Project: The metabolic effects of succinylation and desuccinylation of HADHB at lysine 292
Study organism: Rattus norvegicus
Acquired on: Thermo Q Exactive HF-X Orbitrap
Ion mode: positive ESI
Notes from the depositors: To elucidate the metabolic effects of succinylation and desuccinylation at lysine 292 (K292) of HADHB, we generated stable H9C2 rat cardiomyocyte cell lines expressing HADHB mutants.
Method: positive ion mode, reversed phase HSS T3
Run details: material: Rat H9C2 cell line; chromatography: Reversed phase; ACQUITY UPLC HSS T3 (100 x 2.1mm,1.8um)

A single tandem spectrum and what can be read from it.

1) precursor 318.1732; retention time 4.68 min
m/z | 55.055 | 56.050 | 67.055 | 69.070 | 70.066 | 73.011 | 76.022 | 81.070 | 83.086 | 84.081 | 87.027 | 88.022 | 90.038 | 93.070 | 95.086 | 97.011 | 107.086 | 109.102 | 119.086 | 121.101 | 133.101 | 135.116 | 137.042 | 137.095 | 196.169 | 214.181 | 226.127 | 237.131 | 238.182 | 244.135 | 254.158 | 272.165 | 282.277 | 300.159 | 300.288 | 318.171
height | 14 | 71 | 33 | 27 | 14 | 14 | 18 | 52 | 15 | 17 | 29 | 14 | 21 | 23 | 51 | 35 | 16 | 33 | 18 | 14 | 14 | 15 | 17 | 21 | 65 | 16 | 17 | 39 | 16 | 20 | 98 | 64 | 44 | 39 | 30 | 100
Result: Losses from the precursor: CH2O2 + H2O to 254.158. By mass alone: 119.086 C9H11+, 109.102 C8H13+, 107.086 C8H11+, 95.086 C7H11+, 93.070 C7H9+, 84.081 C5H10N+, 83.086 C6H11+, 81.070 C6H9+, 70.066 C4H8N+, 69.070 C5H9+, 67.055 C5H7+, 56.050 C3H6N+, 55.055 C4H7+. Often a marker: 84.081 (lysine or pipecolate immonium); isomers are possible.
